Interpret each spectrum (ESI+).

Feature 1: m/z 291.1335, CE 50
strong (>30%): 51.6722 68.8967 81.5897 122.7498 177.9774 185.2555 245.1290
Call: Ion formula probably C15H19N2O4+. Some main peaks are unassigned, so the spectrum may be mixed. The spectrum may be mixed. Retention 3.1 min.

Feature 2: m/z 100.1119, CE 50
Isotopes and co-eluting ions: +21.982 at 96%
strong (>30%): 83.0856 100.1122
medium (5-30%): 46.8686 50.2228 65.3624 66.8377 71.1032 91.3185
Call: Ion formula C6H14N+; adduct and structure open. A better scan would help confirm this. Retention 3.1 min.

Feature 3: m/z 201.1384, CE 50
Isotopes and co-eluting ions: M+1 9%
strong (>30%): 186.1150 [C12H14N2+•]
medium (5-30%): 45.1719 47.6429 49.8747 59.6433 63.4476 82.7226 83.8622 88.2852 130.0645 [C9H8N+ (C4H9N lost)] 201.1391 [precursor]
Call: C13H17N2+; most likely C13H16N2 as [M+H]+. No structure assigned. Retention 3.1 min.

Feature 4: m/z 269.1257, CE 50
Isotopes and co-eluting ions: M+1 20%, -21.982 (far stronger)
strong (>30%): 101.9363 182.0583 [C10H9NNaO+ (C4H9NO lost)] 193.7740 210.0533 [C11H9NNaO2+ (C3H9N lost)]
Call: [M+Na]+ of C14H18N2O2, probably Hypaphorine, C[N+](C)(C)C(Cc1c[nH]c2ccccc12)C(=O)O. A better scan would help confirm this. Retention 3.1 min.
Chance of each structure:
- Hypaphorine, C[N+](C)(C)C(Cc1c[nH]c2ccccc12)C(=O)O as [M+Na]+ 0.76
- 3-(1H-indol-3-yl)-2-(propylamino)propanoic acid, CCCNC(Cc1c[nH]c2ccccc12)C(=O)O as [M+Na]+ 0.05
- not listed 0.19

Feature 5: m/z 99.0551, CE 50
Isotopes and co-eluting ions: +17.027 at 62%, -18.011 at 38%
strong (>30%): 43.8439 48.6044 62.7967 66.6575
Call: Ion formula probably C4H7N2O+. Another ion of the same compound would help confirm this. Some main peaks are unassigned, so the spectrum may be mixed. Retention 3.1 min.

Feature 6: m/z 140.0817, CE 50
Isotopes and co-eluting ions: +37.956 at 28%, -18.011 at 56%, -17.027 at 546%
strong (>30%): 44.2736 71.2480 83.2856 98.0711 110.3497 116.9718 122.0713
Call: C6H10N3O+; most likely C6H9N3O as [M+H]+. No structure assigned. Some main peaks are unassigned, so the spectrum may be mixed. Retention 3.1 min.

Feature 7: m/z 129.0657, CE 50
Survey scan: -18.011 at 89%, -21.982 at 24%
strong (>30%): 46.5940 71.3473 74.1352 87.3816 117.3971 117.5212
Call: Ion formula C5H9N2O2+; adduct and structure open. A better scan would help confirm this. Some main peaks are unassigned, so the spectrum may be mixed. Retention 3.1 min.

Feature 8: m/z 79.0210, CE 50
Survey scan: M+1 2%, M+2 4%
strong (>30%): 79.0212 [precursor]
medium (5-30%): 61.0105 [C2H5S+ (H2O lost)] 63.9977
weak (<5%): 42.0338 62.0185 62.9897 [CH3OS+ (CH4 lost)]
Call: [M+H]+ of C2H6OS, probably Dimethyl sulfoxide, C[S+](C)[O-]. Retention 3.1 min.
Chance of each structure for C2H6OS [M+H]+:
- Dimethyl sulfoxide, C[S+](C)[O-] 0.89
- not listed 0.11

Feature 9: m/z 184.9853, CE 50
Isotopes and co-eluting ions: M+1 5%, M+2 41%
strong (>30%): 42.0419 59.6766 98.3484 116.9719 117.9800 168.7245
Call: Reads as inorganic or metal-containing ion. A better scan would help confirm this. Retention 3.2 min.

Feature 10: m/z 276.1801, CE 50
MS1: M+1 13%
strong (>30%): 85.0283 [C4H5O2+]
medium (5-30%): 55.8885 65.1644 172.7121 276.1792 [precursor]
Call: Ion formula C13H26NO5+; adduct and structure open. A better scan would help confirm this. Retention 3.2 min.

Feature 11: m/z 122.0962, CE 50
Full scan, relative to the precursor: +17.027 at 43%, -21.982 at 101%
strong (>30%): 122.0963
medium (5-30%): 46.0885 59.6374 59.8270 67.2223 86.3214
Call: Ion formula C8H12N+; adduct and structure open. A better scan would help confirm this. Retention 3.2 min.

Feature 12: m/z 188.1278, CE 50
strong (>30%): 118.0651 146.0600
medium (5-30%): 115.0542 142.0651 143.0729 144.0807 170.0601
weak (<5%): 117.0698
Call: Ion formula probably C9H18NO3+. Another ion of the same compound would help confirm this. Some main peaks are unassigned, so the spectrum may be mixed. The spectrum may be mixed. Retention 3.2 min.

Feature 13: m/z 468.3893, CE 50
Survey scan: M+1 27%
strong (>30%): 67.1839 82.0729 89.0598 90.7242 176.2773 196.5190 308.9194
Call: Ion formula probably C24H54NO7+. A better scan would help confirm this. Some main peaks are unassigned, so the spectrum may be mixed. Retention 3.2 min.

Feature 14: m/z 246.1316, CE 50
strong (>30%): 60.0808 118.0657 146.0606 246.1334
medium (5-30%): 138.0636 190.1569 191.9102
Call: Ion formula C14H17N2O2+; adduct and structure open. What was isolated is the M+1 isotope of that ion. Retention 3.2 min.

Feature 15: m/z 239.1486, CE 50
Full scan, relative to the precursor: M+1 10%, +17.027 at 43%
strong (>30%): 89.0599 [C4H9O2+] 133.0862 [C6H13O3+]
medium (5-30%): 119.6131
Call: C10H23O6+; most likely C10H22O6 as [M+H]+. No structure assigned. A better scan would help confirm this. Retention 3.2 min.
Chance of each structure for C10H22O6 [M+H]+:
- pentaethylene glycol, OCCOCCOCCOCCOCCO 0.41
- not listed 0.59

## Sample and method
Species: Homo sapiens (uninfected)
Acquired on: Thermo Orbitrap Exploris 240
Health: uninfected
Time: 12 h
Material: red blood cells
Treatment: vehicle (DMSO)
Sample: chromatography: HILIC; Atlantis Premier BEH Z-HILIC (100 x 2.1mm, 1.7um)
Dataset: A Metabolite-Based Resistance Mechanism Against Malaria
